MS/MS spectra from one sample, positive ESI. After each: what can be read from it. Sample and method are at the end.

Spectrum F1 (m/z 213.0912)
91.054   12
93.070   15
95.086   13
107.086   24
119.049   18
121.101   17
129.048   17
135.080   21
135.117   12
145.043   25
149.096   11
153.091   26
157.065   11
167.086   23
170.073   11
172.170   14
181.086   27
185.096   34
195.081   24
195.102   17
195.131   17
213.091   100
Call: Composition C14H13O2+; not identified further. Retention time: 5.9 min.

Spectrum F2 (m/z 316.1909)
93.070   12 "C7H9+"
107.049   27 "C7H7O+"
111.044   14 "C6H7O2+"
124.076   21 "C7H10NO+"
130.086   38 "C6H12NO2+"
133.101   11 "C10H13+"
135.117   12 "C10H15+"
169.086   11 "C9H13O3+"
175.112   100 "C12H15O+"
182.191   14
192.138   17 "C12H18NO+"
193.122   23 "C12H17O2+"
200.201   43
203.107   12 "C13H15O2+"
221.117   15 "C13H17O3+ (loss of C6H9N)"
235.133   15 "C14H19O3+ (loss of C5H7N)"
249.112   18
267.123   16
281.138   27
298.179   45 "C19H24NO2+ (loss of H2O)"
299.149   17
316.189   39 "C19H26NO3+ precursor"
Call: Best ion formula, uncertain: C19H26NO3+. Retention time: 6.5 min.

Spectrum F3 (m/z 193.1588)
79.054   18 "C6H7+"
81.070   11 "C6H9+"
87.026   17
91.054   15 "C7H7+"
93.070   12 "C7H9+"
95.086   14 "C7H11+ (loss of C6H10O)"
105.037   60
105.070   28 "C8H9+ (loss of C5H12O)"
107.086   13 "C8H11+ (loss of C5H10O)"
109.065   10 "C7H9O+ (loss of C6H12)"
109.102   11 "C8H13+ (loss of C5H8O)"
119.086   27 "C9H11+ (loss of C4H10O)"
123.081   15 "C8H11O+ (loss of C5H10)"
133.065   15
133.101   39 "C10H13+ (loss of C3H8O)"
147.081   22
147.117   25 "C11H15+ (loss of C2H6O)"
151.075   11
175.075   13
175.112   20
175.148   11 "C13H19+ (loss of H2O)"
193.159   100 "C13H21O+ precursor"
Call: Composition C13H21O+; not identified further. Retention time: 6.6 min.

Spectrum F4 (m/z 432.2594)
81.070   16 "C6H9+"
85.029   17 "C4H5O2+"
93.070   14 "C7H9+"
95.086   14 "C7H11+"
105.070   13 "C8H9+"
109.065   14 "C7H9O+"
119.086   15 "C9H11+"
121.101   12 "C9H13+"
135.081   15 "C9H11O+"
149.060   100 "C9H9O2+"
151.076   12 "C9H11O2+"
165.091   14 "C10H13O2+"
173.096   14 "C12H13O+"
191.106   13 "C12H15O2+"
319.154   15 "C18H23O5+"
337.163   21
351.144   13
351.181   16 "C19H27O6+ (loss of C2H11NO2)"
365.160   18
397.186   11
415.172   17
432.264   15 "C21H38NO8+ precursor"
Call: Best ion formula, uncertain: C21H38NO8+. Retention time: 6.6 min.

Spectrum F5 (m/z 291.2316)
81.070   35 "C6H9+"
93.070   28 "C7H9+"
95.086   60 "C7H11+"
105.070   27 "C8H9+"
107.086   49 "C8H11+"
109.101   31 "C8H13+"
119.086   26 "C9H11+"
121.101   57 "C9H13+"
124.076   100
133.101   23 "C10H13+"
135.117   37 "C10H15+"
145.101   25 "C11H13+"
147.117   20 "C11H15+"
149.133   41 "C11H17+"
157.101   22 "C12H13+"
159.117   26 "C12H15+"
171.117   24
185.133   23
231.138   20
245.153   24
273.149   33
291.232   47 "C19H31O2+ precursor"
Call: Composition C19H31O2+; not identified further. Retention time: 6.7 min.

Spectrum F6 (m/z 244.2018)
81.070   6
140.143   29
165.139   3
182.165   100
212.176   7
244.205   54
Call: Formula candidates: C12H26N3O2+, score 0.78. The first would be C12H25N3O2 as [M+H]+. Assuming C12H26N3O2+: fragments: 212.176 C11H22N3O+, 182.165 C10H20N3+, 140.143 C9H18N+, 81.070 C6H9+. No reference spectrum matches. Retention time: 6.8 min.

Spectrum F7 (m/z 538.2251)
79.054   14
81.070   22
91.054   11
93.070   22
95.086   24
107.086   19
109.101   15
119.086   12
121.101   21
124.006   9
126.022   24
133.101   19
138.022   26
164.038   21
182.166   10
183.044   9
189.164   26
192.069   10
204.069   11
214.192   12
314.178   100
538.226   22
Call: By mass alone: 133.101 C10H13+, 121.101 C9H13+, 119.086 C9H11+, 109.101 C8H13+, 107.086 C8H11+, 95.086 C7H11+, 93.070 C7H9+, 91.054 C7H7+, 81.070 C6H9+, 79.054 C6H7+. No formula scored well. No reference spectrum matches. Retention time: 6.9 min.

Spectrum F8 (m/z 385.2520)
79.054   5 "C6H7+"
81.070   6 "C6H9+"
88.022   4 "C3H6NS+"
93.070   5 "C7H9+"
95.086   5 "C7H11+"
99.092   18 "C5H11N2+"
107.086   18 "C8H11+"
109.102   4 "C8H13+"
116.053   5 "C5H10NS+"
121.101   5 "C9H13+"
125.096   6 "C8H13O+"
131.107   12 "C7H15O2+"
133.080   8 "C5H13N2S+"
139.015   14
145.101   5 "C11H13+"
161.097   5 "C11H13O+"
187.127   6 "C9H19N2S+"
197.058   9
212.075   5 "C10H14NO2S+"
230.085   28 "C10H16NO3S+"
350.168   5
385.253   100 "C20H37N2O3S+ precursor"
Call: Likely formula C20H36N2O3S ([M+H]+, ion C20H37N2O3S+). A better scan would help confirm this. Retention time: 7.0 min.

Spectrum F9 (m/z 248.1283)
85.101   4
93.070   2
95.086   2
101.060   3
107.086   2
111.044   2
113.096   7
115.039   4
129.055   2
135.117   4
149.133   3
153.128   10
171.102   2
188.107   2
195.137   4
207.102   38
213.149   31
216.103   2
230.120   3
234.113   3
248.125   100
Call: By mass alone: 153.128 C10H17O+, 149.133 C11H17+, 135.117 C10H15+, 129.055 C6H9O3+, 115.039 C5H7O3+, 113.096 C7H13O+, 101.060 C5H9O2+, 95.086 C7H11+, 93.070 C7H9+, 85.101 C6H13+. No formula scored well. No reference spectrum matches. Retention time: 7.2 min.

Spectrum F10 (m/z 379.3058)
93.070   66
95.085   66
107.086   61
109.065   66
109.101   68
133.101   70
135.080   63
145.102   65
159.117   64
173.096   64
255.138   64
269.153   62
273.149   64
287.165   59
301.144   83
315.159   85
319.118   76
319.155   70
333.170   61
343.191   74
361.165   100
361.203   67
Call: Best ion formula, uncertain: C20H43O6+. This spectrum alone may not be enough to confirm it. Retention time: 7.2 min.

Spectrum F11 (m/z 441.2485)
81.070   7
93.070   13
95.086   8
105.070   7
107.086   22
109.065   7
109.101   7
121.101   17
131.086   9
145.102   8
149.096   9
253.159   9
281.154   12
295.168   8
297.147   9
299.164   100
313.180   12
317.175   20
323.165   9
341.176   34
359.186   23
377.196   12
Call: By mass alone: 149.096 C10H13O+, 145.102 C11H13+, 131.086 C10H11+, 121.101 C9H13+, 109.101 C8H13+, 107.086 C8H11+, 105.070 C8H9+, 95.086 C7H11+, 93.070 C7H9+, 81.070 C6H9+. No formula scored well. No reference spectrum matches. Retention time: 7.6 min.

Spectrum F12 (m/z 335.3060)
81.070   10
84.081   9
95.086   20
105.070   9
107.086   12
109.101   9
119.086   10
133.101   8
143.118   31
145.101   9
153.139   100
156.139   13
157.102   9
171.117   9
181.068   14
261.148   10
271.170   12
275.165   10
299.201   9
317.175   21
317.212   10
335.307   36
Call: By mass alone: 156.139 C9H18NO+, 153.139 C9H17N2+, 143.118 C7H15N2O+, 133.101 C10H13+, 119.086 C9H11+, 109.101 C8H13+, 107.086 C8H11+, 105.070 C8H9+, 95.086 C7H11+, 84.081 C5H10N+, 81.070 C6H9+. Formula candidates: C21H39N2O+, score 0.32. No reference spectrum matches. Retention time: 7.7 min.

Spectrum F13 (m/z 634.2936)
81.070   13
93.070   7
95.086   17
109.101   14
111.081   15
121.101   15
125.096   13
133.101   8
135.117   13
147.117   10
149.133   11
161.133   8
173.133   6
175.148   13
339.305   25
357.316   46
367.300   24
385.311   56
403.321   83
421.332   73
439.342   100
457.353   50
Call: By mass alone: 173.133 C13H17+, 161.133 C12H17+, 149.133 C11H17+, 147.117 C11H15+, 135.117 C10H15+, 133.101 C10H13+, 125.096 C8H13O+, 121.101 C9H13+, 111.081 C7H11O+, 109.101 C8H13+, 95.086 C7H11+, 93.070 C7H9+, 81.070 C6H9+. No formula scored well. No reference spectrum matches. Retention time: 7.7 min.

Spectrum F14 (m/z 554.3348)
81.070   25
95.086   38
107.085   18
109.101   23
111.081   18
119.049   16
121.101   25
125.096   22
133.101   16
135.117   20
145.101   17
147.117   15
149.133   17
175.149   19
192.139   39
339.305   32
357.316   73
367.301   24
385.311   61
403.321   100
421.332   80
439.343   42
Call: By mass alone: 149.133 C11H17+, 147.117 C11H15+, 145.101 C11H13+, 135.117 C10H15+, 133.101 C10H13+, 125.096 C8H13O+, 121.101 C9H13+, 111.081 C7H11O+, 109.101 C8H13+, 107.085 C8H11+, 95.086 C7H11+, 81.070 C6H9+. No formula scored well. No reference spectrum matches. Retention time: 7.8 min.

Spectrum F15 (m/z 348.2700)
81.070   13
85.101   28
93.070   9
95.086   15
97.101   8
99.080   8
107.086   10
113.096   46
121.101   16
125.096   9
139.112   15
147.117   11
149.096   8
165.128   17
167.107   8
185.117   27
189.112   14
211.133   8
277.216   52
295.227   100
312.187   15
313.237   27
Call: By mass alone: 147.117 C11H15+, 139.112 C9H15O+, 125.096 C8H13O+, 121.101 C9H13+, 113.096 C7H13O+, 107.086 C8H11+, 99.080 C6H11O+, 97.101 C7H13+, 95.086 C7H11+, 93.070 C7H9+, 85.101 C6H13+, 81.070 C6H9+. No formula scored well. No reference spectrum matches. Retention time: 8.3 min.

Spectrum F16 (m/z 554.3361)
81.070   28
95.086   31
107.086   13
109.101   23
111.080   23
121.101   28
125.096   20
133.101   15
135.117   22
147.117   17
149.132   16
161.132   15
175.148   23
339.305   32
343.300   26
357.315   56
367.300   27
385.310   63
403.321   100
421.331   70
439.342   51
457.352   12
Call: By mass alone: 161.132 C12H17+, 149.132 C11H17+, 147.117 C11H15+, 135.117 C10H15+, 133.101 C10H13+, 125.096 C8H13O+, 121.101 C9H13+, 111.080 C7H11O+, 109.101 C8H13+, 107.086 C8H11+, 95.086 C7H11+, 81.070 C6H9+. No formula scored well. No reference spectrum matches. Retention time: 8.7 min.

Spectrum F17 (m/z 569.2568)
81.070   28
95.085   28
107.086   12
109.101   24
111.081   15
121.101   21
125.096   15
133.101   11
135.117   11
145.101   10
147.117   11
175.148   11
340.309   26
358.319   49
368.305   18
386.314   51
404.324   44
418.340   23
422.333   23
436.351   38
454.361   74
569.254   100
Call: By mass alone: 147.117 C11H15+, 145.101 C11H13+, 135.117 C10H15+, 133.101 C10H13+, 125.096 C8H13O+, 121.101 C9H13+, 111.081 C7H11O+, 109.101 C8H13+, 107.086 C8H11+, 95.085 C7H11+, 81.070 C6H9+. No formula scored well. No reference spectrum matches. Retention time: 8.8 min.

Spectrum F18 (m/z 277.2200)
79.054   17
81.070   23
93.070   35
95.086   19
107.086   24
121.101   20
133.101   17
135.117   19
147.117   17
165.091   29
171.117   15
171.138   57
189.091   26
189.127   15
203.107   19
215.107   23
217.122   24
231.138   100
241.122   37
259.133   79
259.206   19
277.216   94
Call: No formula scored well. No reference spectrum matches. Retention time: 9.1 min.

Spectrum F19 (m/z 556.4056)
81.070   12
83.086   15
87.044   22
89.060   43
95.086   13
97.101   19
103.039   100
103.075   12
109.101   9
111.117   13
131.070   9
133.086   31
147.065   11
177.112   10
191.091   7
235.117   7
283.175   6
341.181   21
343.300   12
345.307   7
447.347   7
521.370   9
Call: Formula candidates: C27H58NO10+, score 0.65. The first would be C27H54O10 as [M+NH4]+. Assuming C27H58NO10+: peaks explained: 521.370 C27H53O9+, 341.181 C14H29O9+, 283.175 C12H27O7+, 235.117 C10H19O6+, 191.091 C8H15O5+, 177.112 C8H17O4+, 147.065 C6H11O4+, 133.086 C6H13O3+, 131.070 C6H11O3+, 111.117 C8H15+, 109.101 C8H13+, 103.075 C5H11O2+, 103.039 C4H7O3+, 97.101 C7H13+, 95.086 C7H11+, 89.060 C4H9O2+, 87.044 C4H7O2+, 83.086 C6H11+, 81.070 C6H9+. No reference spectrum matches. Retention time: 9.6 min.

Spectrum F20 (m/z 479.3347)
81.070   3 "C6H9+"
93.070   2 "C7H9+"
95.086   3 "C7H11+"
101.060   45 "C5H9O2+"
102.063   12
107.086   2 "C8H11+"
109.102   2 "C8H13+"
111.044   5 "C6H7O2+"
115.075   3 "C6H11O2+"
119.085   2
121.101   2 "C9H13+"
129.054   3 "C6H9O3+"
133.101   2
143.070   3 "C7H11O3+"
145.102   2
147.065   2
161.081   3 "C7H13O4+"
165.091   2
215.128   5 "C11H19O4+"
216.131   6
447.350   2
479.335   100 "C26H48NaO6+ precursor"
Call: Likely formula C26H48O6 ([M+Na]+, ion C26H48NaO6+). This ion alone may not settle the call. Retention time: 9.7 min.

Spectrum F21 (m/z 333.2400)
79.054   9 "C6H7+"
81.070   27 "C6H9+"
83.086   9 "C6H11+"
91.054   100 "C7H7+"
92.058   43
93.070   13 "C7H9+"
95.086   38 "C7H11+"
97.101   8 "C7H13+"
105.070   8 "C8H9+"
107.086   9 "C8H11+"
109.101   14 "C8H13+"
119.086   10 "C9H11+"
121.101   9 "C9H13+"
131.086   8 "C10H11+"
133.101   9 "C10H13+"
145.101   7 "C11H13+"
215.144   9
240.269   24
241.272   55
301.216   8
315.232   7
333.244   18 "C19H34NaO3+ precursor"
Call: A weak lead: FA 19:2;O, C19H34O3, [M+Na]+. Retention time: 10.5 min.

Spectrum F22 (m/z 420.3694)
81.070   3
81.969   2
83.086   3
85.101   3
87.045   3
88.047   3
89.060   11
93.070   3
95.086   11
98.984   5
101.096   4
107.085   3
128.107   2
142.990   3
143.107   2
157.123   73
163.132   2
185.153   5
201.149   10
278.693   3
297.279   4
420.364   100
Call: By mass alone: 157.123 C9H17O2+, 101.096 C6H13O+, 95.086 C7H11+, 89.060 C4H9O2+. Commonly read as 89.060 (polyethylene glycol unit), though other structures fit. Formula candidates: C23H50NO5+, score 0.40. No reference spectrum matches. Retention time: 11.7 min.

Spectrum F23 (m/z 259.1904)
83.049   11 "C5H7O+"
101.060   88 "C5H9O2+"
111.044   68 "C6H7O2+"
129.055   96 "C6H9O3+"
147.065   100 "C6H11O4+"
235.913   3
Call: [M+H]+ of C14H26O4; probably Mono(2-ethylhexyl) adipate, CCCCC(CC)COC(=O)CCCCC(=O)O or a near isomer. Retention time: 13.3 min.
Candidates for C14H26O4 [M+H]+, with the chance of each: Mono(2-ethylhexyl) adipate, CCCCC(CC)COC(=O)CCCCC(=O)O: 0.26; Diisobutyl adipate, CC(C)COC(=O)CCCCC(=O)OCC(C)C: 0.04; something else: 0.70

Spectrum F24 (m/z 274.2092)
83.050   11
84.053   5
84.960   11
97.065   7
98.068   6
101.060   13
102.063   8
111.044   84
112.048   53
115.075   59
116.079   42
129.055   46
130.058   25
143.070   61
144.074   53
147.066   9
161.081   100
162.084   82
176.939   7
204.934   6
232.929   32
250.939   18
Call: Best ion formula, uncertain: C15H29O4+. What was isolated is the M+1 isotope of that ion. Retention time: 13.5 min.

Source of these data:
Source given for the study: environmental samples
Instrument: Q Exactive
Material: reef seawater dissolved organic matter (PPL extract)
Setting: coral reef, Moorea
Extract: solid-phase extraction (PPL)
Study: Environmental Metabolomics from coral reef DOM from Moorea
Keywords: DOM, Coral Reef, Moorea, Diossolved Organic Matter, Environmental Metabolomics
